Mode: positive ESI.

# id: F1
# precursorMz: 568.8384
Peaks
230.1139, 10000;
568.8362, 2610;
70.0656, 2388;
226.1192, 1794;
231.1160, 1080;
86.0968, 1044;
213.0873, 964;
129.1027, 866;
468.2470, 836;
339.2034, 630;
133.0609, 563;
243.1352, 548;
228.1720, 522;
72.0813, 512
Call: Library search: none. No formula scored well. By mass alone: 129.1027 C6H13N2O+, 86.0968 C5H12N+, 72.0813 C4H10N+, 70.0656 C4H8N+. Possible markers: 70.0656 (proline immonium). RT 4.7 min.

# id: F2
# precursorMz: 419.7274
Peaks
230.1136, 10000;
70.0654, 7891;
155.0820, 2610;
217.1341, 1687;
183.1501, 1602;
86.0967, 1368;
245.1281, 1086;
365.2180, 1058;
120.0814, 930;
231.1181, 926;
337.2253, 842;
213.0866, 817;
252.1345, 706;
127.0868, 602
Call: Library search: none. No formula scored well. By mass alone: 155.0820 C7H11N2O2+, 127.0868 C6H11N2O+, 120.0814 C8H10N+, 86.0967 C5H12N+, 70.0654 C4H8N+. Possible markers: 70.0654 (proline immonium). RT 4.7 min.

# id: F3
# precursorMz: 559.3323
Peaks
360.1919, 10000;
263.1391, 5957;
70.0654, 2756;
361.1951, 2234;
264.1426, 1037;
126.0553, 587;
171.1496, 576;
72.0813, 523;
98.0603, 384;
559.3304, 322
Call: [M+H]+ of C29H43N5O6; probably CC(C)C(N)C(=O)NC(C(=O)N1CCCC1C(=O)N1CCCC1C(=O)NC(Cc1ccccc1)C(=O)O)C(C)C or a near isomer. Likely class: Polypeptides. The selected precursor is its M+1 isotope peak. RT 4.7 min.

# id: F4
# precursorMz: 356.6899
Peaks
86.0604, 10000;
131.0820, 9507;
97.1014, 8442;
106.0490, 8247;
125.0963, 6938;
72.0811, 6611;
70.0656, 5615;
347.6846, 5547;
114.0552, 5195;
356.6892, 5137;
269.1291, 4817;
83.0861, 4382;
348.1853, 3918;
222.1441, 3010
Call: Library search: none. No formula scored well. By mass alone: 131.0820 C5H11N2O2+, 125.0963 C8H13O+, 114.0552 C5H8NO2+, 97.1014 C7H13+, 86.0604 C4H8NO+, 83.0861 C6H11+, 72.0811 C4H10N+, 70.0656 C4H8N+. Possible markers: 70.0656 (proline immonium). RT 4.7 min.

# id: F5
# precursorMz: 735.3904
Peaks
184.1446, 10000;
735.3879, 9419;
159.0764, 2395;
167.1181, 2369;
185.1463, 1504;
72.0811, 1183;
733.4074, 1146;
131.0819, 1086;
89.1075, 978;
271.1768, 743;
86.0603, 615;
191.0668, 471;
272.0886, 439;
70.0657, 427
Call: Tentative composition C30H55N8O13+. RT 4.7 min.
Fragment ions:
m/z 735.3879 C30H55N8O13+ (precursor)
m/z 271.1768 C12H23N4O3+
m/z 191.0668 C6H11N2O5+
m/z 184.1446 C9H18N3O+
m/z 167.1181 C9H15N2O+
m/z 159.0764 C6H11N2O3+
m/z 131.0819 C5H11N2O2+
m/z 89.1075 C4H13N2+
m/z 86.0603 C4H8NO+
m/z 72.0811 C4H10N+
m/z 70.0657 C4H8N+

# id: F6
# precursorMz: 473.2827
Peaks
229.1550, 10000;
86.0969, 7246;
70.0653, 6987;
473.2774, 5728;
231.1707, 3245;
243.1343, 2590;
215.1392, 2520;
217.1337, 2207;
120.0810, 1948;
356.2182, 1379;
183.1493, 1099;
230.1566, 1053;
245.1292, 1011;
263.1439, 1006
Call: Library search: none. No formula scored well. By mass alone: 120.0810 C8H10N+, 86.0969 C5H12N+, 70.0653 C4H8N+. Possible markers: 120.0810 (phenylalanine immonium), 86.0969 (leucine or isoleucine immonium), 70.0653 (proline immonium). RT 4.7 min.

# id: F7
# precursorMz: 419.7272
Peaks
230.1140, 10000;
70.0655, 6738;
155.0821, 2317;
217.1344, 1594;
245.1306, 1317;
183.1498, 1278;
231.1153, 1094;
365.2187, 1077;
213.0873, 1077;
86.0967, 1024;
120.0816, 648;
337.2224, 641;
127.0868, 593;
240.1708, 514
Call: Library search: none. No formula scored well. By mass alone: 155.0821 C7H11N2O2+, 127.0868 C6H11N2O+, 120.0816 C8H10N+, 86.0967 C5H12N+, 70.0655 C4H8N+. Possible markers: 70.0655 (proline immonium). RT 4.7 min.

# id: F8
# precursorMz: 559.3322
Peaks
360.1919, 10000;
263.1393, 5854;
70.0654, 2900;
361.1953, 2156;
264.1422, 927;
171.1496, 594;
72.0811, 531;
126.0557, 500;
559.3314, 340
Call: [M+H]+ of C29H43N5O6; probably CC(C)C(N)C(=O)NC(C(=O)N1CCCC1C(=O)N1CCCC1C(=O)NC(Cc1ccccc1)C(=O)O)C(C)C or a near isomer. Likely class: Polypeptides. The selected precursor is its M+1 isotope peak. RT 4.7 min.

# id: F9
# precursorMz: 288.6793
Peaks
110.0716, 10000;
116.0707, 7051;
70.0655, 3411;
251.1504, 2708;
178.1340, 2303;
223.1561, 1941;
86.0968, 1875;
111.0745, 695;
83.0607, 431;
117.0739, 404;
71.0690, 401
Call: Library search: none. No formula scored well. By mass alone: 86.0968 C5H12N+, 70.0655 C4H8N+. Possible markers: 86.0968 (leucine or isoleucine immonium), 70.0655 (proline immonium). RT 4.7 min.

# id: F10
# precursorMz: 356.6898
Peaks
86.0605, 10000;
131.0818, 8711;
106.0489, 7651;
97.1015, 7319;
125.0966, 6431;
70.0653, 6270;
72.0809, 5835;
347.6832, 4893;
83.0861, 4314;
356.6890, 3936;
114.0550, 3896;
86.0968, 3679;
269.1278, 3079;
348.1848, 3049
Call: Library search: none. No formula scored well. By mass alone: 131.0818 C5H11N2O2+, 125.0966 C8H13O+, 114.0550 C5H8NO2+, 97.1015 C7H13+, 86.0968 C5H12N+, 86.0605 C4H8NO+, 83.0861 C6H11+, 72.0809 C4H10N+, 70.0653 C4H8N+. Possible markers: 86.0968 (leucine or isoleucine immonium), 70.0653 (proline immonium). RT 4.7 min.

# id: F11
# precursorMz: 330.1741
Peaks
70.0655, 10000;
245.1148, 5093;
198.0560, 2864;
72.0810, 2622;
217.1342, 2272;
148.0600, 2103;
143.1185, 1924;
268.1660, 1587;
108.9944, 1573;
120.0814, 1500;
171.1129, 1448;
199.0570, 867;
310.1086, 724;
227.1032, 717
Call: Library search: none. No formula scored well. By mass alone: 143.1185 C7H15N2O+, 120.0814 C8H10N+, 72.0810 C4H10N+, 70.0655 C4H8N+. Possible markers: 120.0814 (phenylalanine immonium), 70.0655 (proline immonium). RT 4.7 min.

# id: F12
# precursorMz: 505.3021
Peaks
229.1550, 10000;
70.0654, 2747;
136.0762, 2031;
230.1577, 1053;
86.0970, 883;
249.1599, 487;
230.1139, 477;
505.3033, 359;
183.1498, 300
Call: [M+H]+ of C26H40N4O6; a weak lead is CCC(C)C(NC(=O)C1CCCN1C(=O)C(NC(=O)C(N)Cc1ccc(O)cc1)C(C)CC)C(=O)O or something close to it. RT 4.7 min.
Fragment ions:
m/z 505.3033 C26H41N4O6+ (precursor)
m/z 249.1599 C14H21N2O2+
m/z 230.1139 C9H16N3O4+
m/z 229.1550 C11H21N2O3+
m/z 136.0762 C8H10NO+
m/z 86.0970 C5H12N+
m/z 70.0654 C4H8N+

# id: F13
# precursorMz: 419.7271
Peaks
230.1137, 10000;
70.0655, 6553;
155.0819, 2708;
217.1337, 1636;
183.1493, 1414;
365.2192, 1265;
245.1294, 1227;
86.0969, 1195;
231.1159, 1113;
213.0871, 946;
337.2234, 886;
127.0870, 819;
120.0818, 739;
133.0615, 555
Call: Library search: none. No formula scored well. By mass alone: 155.0819 C7H11N2O2+, 127.0870 C6H11N2O+, 120.0818 C8H10N+, 86.0969 C5H12N+, 70.0655 C4H8N+. Possible markers: 70.0655 (proline immonium). RT 4.7 min.

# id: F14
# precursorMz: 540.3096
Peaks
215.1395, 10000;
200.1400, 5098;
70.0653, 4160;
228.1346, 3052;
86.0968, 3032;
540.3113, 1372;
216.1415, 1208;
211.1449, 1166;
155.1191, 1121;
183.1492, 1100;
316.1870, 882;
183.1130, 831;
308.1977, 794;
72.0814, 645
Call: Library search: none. No formula scored well. By mass alone: 86.0968 C5H12N+, 72.0814 C4H10N+, 70.0653 C4H8N+. Possible markers: 86.0968 (leucine or isoleucine immonium), 70.0653 (proline immonium). RT 4.7 min.

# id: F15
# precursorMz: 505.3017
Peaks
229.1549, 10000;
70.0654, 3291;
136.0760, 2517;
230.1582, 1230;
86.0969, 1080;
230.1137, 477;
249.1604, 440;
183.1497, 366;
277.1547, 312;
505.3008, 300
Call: [M+H]+ of C26H40N4O6; a weak lead is CCC(C)C(NC(=O)C1CCCN1C(=O)C(NC(=O)C(N)Cc1ccc(O)cc1)C(C)CC)C(=O)O or something close to it. RT 4.7 min.
Fragment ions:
m/z 505.3008 C26H41N4O6+ (precursor)
m/z 249.1604 C14H21N2O2+
m/z 230.1137 C9H16N3O4+
m/z 229.1549 C11H21N2O3+
m/z 136.0760 C8H10NO+
m/z 86.0969 C5H12N+
m/z 70.0654 C4H8N+

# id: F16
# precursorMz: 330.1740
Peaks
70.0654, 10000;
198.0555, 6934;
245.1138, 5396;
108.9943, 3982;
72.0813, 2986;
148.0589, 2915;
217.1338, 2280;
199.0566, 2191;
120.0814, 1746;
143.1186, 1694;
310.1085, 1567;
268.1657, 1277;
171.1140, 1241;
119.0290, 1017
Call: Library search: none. No formula scored well. By mass alone: 143.1186 C7H15N2O+, 120.0814 C8H10N+, 72.0813 C4H10N+, 70.0654 C4H8N+. Possible markers: 120.0814 (phenylalanine immonium), 70.0654 (proline immonium). RT 4.7 min.

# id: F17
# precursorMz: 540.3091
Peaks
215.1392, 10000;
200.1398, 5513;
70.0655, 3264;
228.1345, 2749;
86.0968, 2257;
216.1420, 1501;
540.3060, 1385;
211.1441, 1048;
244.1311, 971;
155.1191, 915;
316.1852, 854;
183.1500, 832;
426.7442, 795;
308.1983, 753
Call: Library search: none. No formula scored well. By mass alone: 86.0968 C5H12N+, 70.0655 C4H8N+. Possible markers: 86.0968 (leucine or isoleucine immonium), 70.0655 (proline immonium). RT 4.7 min.

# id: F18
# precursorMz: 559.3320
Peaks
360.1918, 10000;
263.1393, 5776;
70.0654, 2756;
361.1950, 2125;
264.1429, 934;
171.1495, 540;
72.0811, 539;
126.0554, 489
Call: [M+H]+ of C29H43N5O6; probably CC(C)C(N)C(=O)NC(C(=O)N1CCCC1C(=O)N1CCCC1C(=O)NC(Cc1ccccc1)C(=O)O)C(C)C or a near isomer. Likely class: Polypeptides. The selected precursor is its M+1 isotope peak. RT 4.7 min.

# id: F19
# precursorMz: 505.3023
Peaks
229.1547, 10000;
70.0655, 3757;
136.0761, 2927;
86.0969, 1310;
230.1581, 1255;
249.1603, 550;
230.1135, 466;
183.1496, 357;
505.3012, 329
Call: [M+H]+ of C26H40N4O6; a weak lead is CCC(C)C(NC(=O)C1CCCN1C(=O)C(NC(=O)C(N)Cc1ccc(O)cc1)C(C)CC)C(=O)O or something close to it. RT 4.7 min.
Fragment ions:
m/z 505.3012 C26H41N4O6+ (precursor)
m/z 249.1603 C14H21N2O2+
m/z 230.1135 C9H16N3O4+
m/z 229.1547 C11H21N2O3+
m/z 136.0761 C8H10NO+
m/z 86.0969 C5H12N+
m/z 70.0655 C4H8N+

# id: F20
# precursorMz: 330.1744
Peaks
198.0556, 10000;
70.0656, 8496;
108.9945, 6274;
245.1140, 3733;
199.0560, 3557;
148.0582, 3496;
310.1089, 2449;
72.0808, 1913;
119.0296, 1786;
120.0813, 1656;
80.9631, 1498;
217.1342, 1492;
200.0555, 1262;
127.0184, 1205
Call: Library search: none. No formula scored well. By mass alone: 120.0813 C8H10N+, 72.0808 C4H10N+, 70.0656 C4H8N+. Possible markers: 120.0813 (phenylalanine immonium), 70.0656 (proline immonium). RT 4.8 min.

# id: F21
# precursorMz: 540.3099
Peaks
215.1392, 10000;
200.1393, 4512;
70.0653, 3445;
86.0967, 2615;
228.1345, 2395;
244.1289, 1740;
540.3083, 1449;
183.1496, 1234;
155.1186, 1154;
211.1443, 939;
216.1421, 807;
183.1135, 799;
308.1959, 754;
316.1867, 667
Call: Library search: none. No formula scored well. By mass alone: 155.1186 C8H15N2O+, 86.0967 C5H12N+, 70.0653 C4H8N+. Possible markers: 86.0967 (leucine or isoleucine immonium), 70.0653 (proline immonium). RT 4.8 min.

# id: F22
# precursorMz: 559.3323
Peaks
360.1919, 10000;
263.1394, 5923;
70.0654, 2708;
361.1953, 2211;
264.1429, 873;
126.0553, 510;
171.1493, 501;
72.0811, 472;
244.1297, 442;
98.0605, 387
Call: [M+H]+ of C29H43N5O6; probably CC(C)C(N)C(=O)NC(C(=O)N1CCCC1C(=O)N1CCCC1C(=O)NC(Cc1ccccc1)C(=O)O)C(C)C or a near isomer. Likely class: Polypeptides. The selected precursor is its M+1 isotope peak. RT 4.8 min.

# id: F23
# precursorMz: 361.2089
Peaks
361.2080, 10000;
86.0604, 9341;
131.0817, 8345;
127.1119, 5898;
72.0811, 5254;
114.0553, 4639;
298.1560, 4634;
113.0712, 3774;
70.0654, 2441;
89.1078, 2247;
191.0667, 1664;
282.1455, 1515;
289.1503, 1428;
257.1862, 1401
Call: Tentative composition C15H29N4O6+. This spectrum alone may not be enough to confirm it. RT 4.8 min.
Fragment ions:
m/z 361.2080 C15H29N4O6+ (precursor)
m/z 289.1503 C11H21N4O5+ loss of C4H8O
m/z 282.1455 C13H20N3O4+ loss of C2H9NO2
m/z 257.1862 C13H25N2O3+
m/z 191.0667 C6H11N2O5+
m/z 131.0817 C5H11N2O2+
m/z 127.1119 C8H15O+
m/z 114.0553 C5H8NO2+
m/z 113.0712 C5H9N2O+
m/z 89.1078 C4H13N2+
m/z 86.0604 C4H8NO+
m/z 72.0811 C4H10N+
m/z 70.0654 C4H8N+
Possible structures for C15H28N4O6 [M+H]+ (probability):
Ile-Gln-Thr, CCC(C)C(N)C(=O)NC(CCC(N)=O)C(=O)NC(C(=O)O)C(C)O, p=0.17
Leu-Gln-Thr, CC(C)CC(N)C(=O)NC(CCC(N)=O)C(=O)NC(C(=O)O)C(C)O, p=0.05
none of these, p=0.78

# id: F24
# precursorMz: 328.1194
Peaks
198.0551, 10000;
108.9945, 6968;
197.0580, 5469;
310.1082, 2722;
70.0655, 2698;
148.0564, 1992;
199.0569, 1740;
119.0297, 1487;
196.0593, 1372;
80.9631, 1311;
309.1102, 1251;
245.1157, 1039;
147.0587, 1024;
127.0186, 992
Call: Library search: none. No formula scored well. Mass differences fit H2O to 310.1082, C6H12O6 to 148.0564. By mass alone: 70.0655 C4H8N+. Possible markers: 70.0655 (proline immonium). RT 4.8 min.

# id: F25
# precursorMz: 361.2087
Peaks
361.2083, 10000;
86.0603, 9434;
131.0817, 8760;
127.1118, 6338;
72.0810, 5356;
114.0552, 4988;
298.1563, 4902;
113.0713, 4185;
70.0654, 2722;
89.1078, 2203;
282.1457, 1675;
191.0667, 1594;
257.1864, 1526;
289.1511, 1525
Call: Tentative composition C15H29N4O6+. This spectrum alone may not be enough to confirm it. RT 4.8 min.
Fragment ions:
m/z 361.2083 C15H29N4O6+ (precursor)
m/z 289.1511 C11H21N4O5+ loss of C4H8O
m/z 282.1457 C13H20N3O4+ loss of C2H9NO2
m/z 257.1864 C13H25N2O3+
m/z 191.0667 C6H11N2O5+
m/z 131.0817 C5H11N2O2+
m/z 127.1118 C8H15O+
m/z 114.0552 C5H8NO2+
m/z 113.0713 C5H9N2O+
m/z 89.1078 C4H13N2+
m/z 86.0603 C4H8NO+
m/z 72.0810 C4H10N+
m/z 70.0654 C4H8N+
Possible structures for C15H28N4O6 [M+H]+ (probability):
Ile-Gln-Thr, CCC(C)C(N)C(=O)NC(CCC(N)=O)C(=O)NC(C(=O)O)C(C)O, p=0.15
Leu-Gln-Thr, CC(C)CC(N)C(=O)NC(CCC(N)=O)C(=O)NC(C(=O)O)C(C)O, p=0.05
none of these, p=0.80

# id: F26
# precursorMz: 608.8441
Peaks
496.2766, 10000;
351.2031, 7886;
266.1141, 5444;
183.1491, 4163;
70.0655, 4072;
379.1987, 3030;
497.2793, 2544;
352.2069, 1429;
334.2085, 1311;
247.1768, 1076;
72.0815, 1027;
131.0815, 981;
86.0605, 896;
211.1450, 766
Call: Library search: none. No formula scored well. By mass alone: 131.0815 C5H11N2O2+, 86.0605 C4H8NO+, 72.0815 C4H10N+, 70.0655 C4H8N+. Possible markers: 70.0655 (proline immonium). RT 4.8 min.

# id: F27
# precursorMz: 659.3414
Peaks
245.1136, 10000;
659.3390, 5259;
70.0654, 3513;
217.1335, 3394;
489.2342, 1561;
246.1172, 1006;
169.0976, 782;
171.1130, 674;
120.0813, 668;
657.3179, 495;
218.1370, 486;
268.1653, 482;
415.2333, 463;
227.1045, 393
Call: [M+H]+ of C32H46N6O9; a weak lead is CC(NC(=O)C(N)C(C)C)C(=O)N1CCCC1C(=O)NC(Cc1ccccc1)C(=O)N1CCCC1C(=O)NC(CCC(=O)O)C(=O)O or something close to it. Likely class: Carboxylic acids and derivatives. RT 4.8 min.
Fragment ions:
m/z 659.3390 C32H47N6O9+ (precursor)
m/z 489.2342 C24H33N4O7+
m/z 268.1653 C13H22N3O3+
m/z 245.1136 C10H17N2O5+
m/z 217.1335 C13H17N2O+
m/z 171.1130 C8H15N2O2+
m/z 169.0976 C8H13N2O2+
m/z 120.0813 C8H10N+
m/z 70.0654 C4H8N+
Possible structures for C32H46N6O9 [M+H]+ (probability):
CC(NC(=O)C(N)C(C)C)C(=O)N1CCCC1C(=O)NC(Cc1ccccc1)C(=O)N1CCCC1C(=O)NC(CCC(=O)O)C(=O)O, p=0.39
none of these, p=0.61

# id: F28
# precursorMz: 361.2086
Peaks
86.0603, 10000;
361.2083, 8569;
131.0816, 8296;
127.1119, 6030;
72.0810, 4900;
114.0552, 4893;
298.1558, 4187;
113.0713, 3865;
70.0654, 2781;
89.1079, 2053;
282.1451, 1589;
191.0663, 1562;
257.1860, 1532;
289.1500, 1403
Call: Tentative composition C15H29N4O6+. This spectrum alone may not be enough to confirm it. RT 4.8 min.
Fragment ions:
m/z 361.2083 C15H29N4O6+ (precursor)
m/z 289.1500 C11H21N4O5+ loss of C4H8O
m/z 282.1451 C13H20N3O4+ loss of C2H9NO2
m/z 257.1860 C13H25N2O3+
m/z 191.0663 C6H11N2O5+
m/z 131.0816 C5H11N2O2+
m/z 127.1119 C8H15O+
m/z 114.0552 C5H8NO2+
m/z 113.0713 C5H9N2O+
m/z 89.1079 C4H13N2+
m/z 86.0603 C4H8NO+
m/z 72.0810 C4H10N+
m/z 70.0654 C4H8N+
Possible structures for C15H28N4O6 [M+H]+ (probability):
Ile-Gln-Thr, CCC(C)C(N)C(=O)NC(CCC(N)=O)C(=O)NC(C(=O)O)C(C)O, p=0.17
Leu-Gln-Thr, CC(C)CC(N)C(=O)NC(CCC(N)=O)C(=O)NC(C(=O)O)C(C)O, p=0.05
none of these, p=0.78

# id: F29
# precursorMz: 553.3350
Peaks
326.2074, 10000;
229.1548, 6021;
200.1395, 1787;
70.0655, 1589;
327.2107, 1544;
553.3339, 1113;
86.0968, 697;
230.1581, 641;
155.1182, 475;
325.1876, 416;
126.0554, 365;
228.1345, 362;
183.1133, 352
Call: [M+H]+ of C26H44N6O7; a weak lead is CCC(C)C(NC(=O)C(N)CC(N)=O)C(=O)N1CCCC1C(=O)N1CCCC1C(=O)NC(CC(C)C)C(=O)O or something close to it. Likely class: Polypeptides. RT 4.8 min.
Fragment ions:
m/z 553.3339 C26H45N6O7+ (precursor)
m/z 326.2074 C16H28N3O4+
m/z 325.1876 C15H25N4O4+
m/z 229.1548 C11H21N2O3+
m/z 200.1395 C9H18N3O2+
m/z 155.1182 C8H15N2O+
m/z 86.0968 C5H12N+
m/z 70.0655 C4H8N+
Possible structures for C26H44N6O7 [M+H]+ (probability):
CCC(C)C(NC(=O)C(N)CC(N)=O)C(=O)N1CCCC1C(=O)N1CCCC1C(=O)NC(CC(C)C)C(=O)O, p=0.30
CCC(C)C(NC(=O)C1CCCN1C(=O)C1CCCN1C(=O)C(NC(=O)C(N)CC(N)=O)C(C)CC)C(=O)O (in silico), p=0.10
none of these, p=0.60

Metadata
Species: Burkholderia cenocepacia
Instrument: impact II
Run details: strain: J2315; medium: M9 minimal medium; extract: C18 SPE; method: positive mode, impact II
Study: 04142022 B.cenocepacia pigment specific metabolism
